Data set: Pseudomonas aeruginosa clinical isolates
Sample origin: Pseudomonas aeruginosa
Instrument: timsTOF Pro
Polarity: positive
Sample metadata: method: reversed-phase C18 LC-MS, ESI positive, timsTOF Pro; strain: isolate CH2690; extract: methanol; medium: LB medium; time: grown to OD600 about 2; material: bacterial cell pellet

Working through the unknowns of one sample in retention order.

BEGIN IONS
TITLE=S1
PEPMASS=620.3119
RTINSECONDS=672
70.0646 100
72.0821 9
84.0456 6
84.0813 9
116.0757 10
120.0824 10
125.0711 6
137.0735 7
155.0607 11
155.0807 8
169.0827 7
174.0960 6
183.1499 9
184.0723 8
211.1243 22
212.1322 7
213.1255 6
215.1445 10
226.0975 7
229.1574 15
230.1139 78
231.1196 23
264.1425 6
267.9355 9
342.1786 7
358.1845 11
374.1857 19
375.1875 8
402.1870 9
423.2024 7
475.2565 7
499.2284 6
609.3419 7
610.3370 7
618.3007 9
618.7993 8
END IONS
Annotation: Small ions: 125.0711 C6H9N2O+, 84.0813 C5H10N+, 70.0646 C4H8N+. Commonly read as 70.0646 (proline immonium), though other structures fit.

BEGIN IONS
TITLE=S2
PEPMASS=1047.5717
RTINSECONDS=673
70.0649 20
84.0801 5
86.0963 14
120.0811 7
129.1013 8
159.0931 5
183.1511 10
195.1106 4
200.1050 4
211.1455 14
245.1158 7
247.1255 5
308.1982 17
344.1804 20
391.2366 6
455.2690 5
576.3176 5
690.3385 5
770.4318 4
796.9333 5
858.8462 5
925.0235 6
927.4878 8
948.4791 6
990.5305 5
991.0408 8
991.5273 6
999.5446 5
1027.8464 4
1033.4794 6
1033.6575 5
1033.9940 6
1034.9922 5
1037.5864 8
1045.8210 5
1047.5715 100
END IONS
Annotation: Small ions: 120.0811 C8H10N+, 86.0963 C5H12N+, 70.0649 C4H8N+. Commonly read as 120.0811 (phenylalanine immonium), 86.0963 (leucine or isoleucine immonium), 70.0649 (proline immonium), though other structures fit.

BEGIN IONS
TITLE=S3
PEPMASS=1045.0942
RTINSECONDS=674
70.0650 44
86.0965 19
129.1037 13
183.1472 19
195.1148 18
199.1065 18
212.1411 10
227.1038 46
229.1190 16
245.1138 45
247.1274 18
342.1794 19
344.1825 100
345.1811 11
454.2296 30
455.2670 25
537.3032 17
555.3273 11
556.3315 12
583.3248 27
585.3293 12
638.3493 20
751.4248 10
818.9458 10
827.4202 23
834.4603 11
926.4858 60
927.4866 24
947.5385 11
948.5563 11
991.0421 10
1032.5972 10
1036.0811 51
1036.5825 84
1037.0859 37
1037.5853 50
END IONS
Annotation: Small ions: 86.0965 C5H12N+, 70.0650 C4H8N+. Commonly read as 86.0965 (leucine or isoleucine immonium), 70.0650 (proline immonium), though other structures fit.

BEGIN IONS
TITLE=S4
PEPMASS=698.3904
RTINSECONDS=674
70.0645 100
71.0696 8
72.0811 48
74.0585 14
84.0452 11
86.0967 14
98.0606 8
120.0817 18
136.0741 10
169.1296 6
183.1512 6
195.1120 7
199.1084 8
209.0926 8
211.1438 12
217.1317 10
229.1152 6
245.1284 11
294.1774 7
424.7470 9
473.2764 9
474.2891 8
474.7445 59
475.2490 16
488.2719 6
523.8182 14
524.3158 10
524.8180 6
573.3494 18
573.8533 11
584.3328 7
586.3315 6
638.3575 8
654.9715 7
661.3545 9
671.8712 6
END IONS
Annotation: Small ions: 86.0967 C5H12N+, 72.0811 C4H10N+, 70.0645 C4H8N+. Commonly read as 70.0645 (proline immonium), though other structures fit.

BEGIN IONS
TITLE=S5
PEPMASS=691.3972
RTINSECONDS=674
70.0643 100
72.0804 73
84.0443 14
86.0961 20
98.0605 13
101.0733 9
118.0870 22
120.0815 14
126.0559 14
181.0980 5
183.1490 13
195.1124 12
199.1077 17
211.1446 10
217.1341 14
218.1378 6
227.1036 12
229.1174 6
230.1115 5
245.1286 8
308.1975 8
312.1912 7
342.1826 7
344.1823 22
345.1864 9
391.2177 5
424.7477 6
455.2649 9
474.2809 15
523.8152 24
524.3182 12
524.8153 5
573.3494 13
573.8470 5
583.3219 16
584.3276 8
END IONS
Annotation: Small ions: 118.0870 C5H12NO2+, 86.0961 C5H12N+, 72.0804 C4H10N+. Commonly read as 86.0961 (leucine or isoleucine immonium), though other structures fit.

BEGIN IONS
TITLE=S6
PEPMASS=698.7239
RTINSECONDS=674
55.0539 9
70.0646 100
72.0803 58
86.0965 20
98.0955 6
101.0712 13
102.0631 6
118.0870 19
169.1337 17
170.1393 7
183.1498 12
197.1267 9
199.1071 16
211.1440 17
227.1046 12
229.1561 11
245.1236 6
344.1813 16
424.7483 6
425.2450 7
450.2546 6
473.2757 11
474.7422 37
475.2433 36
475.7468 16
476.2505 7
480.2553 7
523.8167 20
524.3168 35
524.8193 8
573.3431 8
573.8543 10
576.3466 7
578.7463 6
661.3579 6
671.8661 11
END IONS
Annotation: Small ions: 86.0965 C5H12N+, 72.0803 C4H10N+, 70.0646 C4H8N+. Commonly read as 86.0965 (leucine or isoleucine immonium), 70.0646 (proline immonium), though other structures fit.

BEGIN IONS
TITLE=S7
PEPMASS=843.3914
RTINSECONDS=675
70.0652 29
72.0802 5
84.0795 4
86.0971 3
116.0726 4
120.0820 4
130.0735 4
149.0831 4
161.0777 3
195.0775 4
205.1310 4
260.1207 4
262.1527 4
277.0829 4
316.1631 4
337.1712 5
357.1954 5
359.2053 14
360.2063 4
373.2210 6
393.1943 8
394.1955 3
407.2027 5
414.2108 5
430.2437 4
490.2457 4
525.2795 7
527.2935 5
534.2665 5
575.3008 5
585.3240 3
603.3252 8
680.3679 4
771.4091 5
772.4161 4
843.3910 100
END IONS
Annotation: Small ions: 86.0971 C5H12N+, 72.0802 C4H10N+, 70.0652 C4H8N+. Commonly read as 70.0652 (proline immonium), though other structures fit.

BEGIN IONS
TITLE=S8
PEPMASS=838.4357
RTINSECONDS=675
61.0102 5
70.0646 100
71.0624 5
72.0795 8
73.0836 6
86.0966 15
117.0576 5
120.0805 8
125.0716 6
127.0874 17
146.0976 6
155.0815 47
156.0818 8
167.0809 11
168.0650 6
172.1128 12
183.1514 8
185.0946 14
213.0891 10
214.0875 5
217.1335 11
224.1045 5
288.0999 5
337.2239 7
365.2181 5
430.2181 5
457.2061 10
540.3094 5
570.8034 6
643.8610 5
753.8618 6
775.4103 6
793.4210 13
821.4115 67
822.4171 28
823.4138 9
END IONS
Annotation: Neutral losses: NH3 to 821.4115. Small ions: 155.0815 C7H11N2O2+, 86.0966 C5H12N+, 70.0646 C4H8N+. Commonly read as 70.0646 (proline immonium), though other structures fit.

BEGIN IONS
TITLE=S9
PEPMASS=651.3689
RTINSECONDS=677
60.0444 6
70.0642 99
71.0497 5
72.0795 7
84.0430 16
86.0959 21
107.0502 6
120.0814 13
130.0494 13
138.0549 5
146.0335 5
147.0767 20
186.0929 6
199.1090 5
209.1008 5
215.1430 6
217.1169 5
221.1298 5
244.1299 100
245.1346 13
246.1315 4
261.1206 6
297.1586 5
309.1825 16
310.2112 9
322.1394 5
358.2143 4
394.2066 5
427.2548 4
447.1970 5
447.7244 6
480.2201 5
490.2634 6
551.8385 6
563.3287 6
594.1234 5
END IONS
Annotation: Tentative composition C31H51N6O9+. This scan alone may not settle the call.

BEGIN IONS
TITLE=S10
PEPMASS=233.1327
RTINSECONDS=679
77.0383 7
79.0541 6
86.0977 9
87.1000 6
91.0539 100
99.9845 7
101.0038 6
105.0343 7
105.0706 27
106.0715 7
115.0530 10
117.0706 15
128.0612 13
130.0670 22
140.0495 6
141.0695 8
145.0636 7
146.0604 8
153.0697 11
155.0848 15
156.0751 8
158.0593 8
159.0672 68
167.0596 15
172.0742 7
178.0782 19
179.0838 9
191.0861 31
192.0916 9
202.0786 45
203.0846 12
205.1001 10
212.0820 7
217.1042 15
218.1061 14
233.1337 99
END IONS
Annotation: Ion formula C18H17+; adduct and structure open. This scan alone may not settle the call.

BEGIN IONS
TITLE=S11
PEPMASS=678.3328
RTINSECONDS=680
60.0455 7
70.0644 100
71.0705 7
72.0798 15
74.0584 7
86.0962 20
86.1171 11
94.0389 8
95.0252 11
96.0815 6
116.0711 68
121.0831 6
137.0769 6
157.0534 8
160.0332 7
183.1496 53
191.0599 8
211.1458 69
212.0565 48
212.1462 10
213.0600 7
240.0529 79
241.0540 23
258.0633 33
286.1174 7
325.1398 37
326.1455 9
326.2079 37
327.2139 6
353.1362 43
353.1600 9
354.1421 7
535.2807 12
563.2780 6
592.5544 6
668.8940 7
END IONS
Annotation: Small ions: 116.0711 C5H10NO2+, 96.0815 C6H10N+, 86.0962 C5H12N+. Commonly read as 86.0962 (leucine or isoleucine immonium), though other structures fit.

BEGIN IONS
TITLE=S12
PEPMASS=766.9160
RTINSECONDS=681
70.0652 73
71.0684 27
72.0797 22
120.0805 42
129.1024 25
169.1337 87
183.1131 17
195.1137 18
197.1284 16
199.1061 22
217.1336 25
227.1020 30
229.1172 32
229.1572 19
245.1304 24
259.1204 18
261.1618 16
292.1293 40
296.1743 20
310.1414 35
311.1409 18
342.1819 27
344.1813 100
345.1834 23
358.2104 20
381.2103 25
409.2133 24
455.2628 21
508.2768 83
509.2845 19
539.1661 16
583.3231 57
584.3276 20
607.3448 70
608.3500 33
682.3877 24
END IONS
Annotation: Small ions: 169.1337 C9H17N2O+, 120.0805 C8H10N+, 70.0652 C4H8N+. Commonly read as 120.0805 (phenylalanine immonium), 70.0652 (proline immonium), though other structures fit.

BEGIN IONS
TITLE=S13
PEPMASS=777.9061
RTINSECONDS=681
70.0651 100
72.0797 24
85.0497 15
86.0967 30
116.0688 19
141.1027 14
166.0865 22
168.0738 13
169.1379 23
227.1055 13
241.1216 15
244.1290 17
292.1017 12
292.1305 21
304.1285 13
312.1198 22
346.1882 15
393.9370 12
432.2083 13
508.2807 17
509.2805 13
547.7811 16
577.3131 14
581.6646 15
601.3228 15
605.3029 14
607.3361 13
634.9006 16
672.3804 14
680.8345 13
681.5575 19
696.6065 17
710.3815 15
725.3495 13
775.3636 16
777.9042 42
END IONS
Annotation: Small ions: 141.1027 C7H13N2O+, 86.0967 C5H12N+, 70.0651 C4H8N+. Commonly read as 86.0967 (leucine or isoleucine immonium), 70.0651 (proline immonium), though other structures fit.

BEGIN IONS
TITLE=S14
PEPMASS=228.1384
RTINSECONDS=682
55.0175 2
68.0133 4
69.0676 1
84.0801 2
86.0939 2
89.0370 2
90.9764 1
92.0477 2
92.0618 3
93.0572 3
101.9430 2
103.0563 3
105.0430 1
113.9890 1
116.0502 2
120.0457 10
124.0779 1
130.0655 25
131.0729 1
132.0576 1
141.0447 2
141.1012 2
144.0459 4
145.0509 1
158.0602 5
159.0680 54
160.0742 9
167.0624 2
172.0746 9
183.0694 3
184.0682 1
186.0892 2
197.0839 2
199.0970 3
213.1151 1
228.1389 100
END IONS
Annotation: Ion C15H18NO+, likely [M+H]+ of C15H17NO; structure open. This scan alone may not settle the call.
Structure candidates for C15H17NO [M+H]+, most likely first: 2-[(E)-3-methylpent-2-enyl]-1H-quinolin-4-one, CCC(C)=CCc1cc(=O)c2ccccc2[nH]1 11%; 2,2-dimethyl-1,3,4,10-tetrahydroacridin-9-one, CC1(C)CCc2[nH]c3ccccc3c(=O)c2C1 4%; not listed 85%

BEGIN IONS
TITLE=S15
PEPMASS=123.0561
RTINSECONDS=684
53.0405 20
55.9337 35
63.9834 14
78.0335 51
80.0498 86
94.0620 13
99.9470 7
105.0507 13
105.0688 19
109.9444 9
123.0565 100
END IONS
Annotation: Neutral losses: HNCO to 80.0498, CH3NO to 78.0335, C3H9N to 63.9834. Small ions: 80.0498 C5H6N+, 78.0335 C5H4N+.

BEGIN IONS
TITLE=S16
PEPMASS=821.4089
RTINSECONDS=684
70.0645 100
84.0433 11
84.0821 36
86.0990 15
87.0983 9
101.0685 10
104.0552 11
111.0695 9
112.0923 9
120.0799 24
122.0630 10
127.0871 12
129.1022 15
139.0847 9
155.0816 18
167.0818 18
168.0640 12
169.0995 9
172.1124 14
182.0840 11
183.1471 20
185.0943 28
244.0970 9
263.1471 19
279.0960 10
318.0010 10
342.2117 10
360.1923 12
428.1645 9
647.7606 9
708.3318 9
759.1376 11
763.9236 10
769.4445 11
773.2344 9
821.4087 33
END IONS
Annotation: Small ions: 167.0818 C8H11N2O2+, 155.0816 C7H11N2O2+, 129.1022 C6H13N2O+.
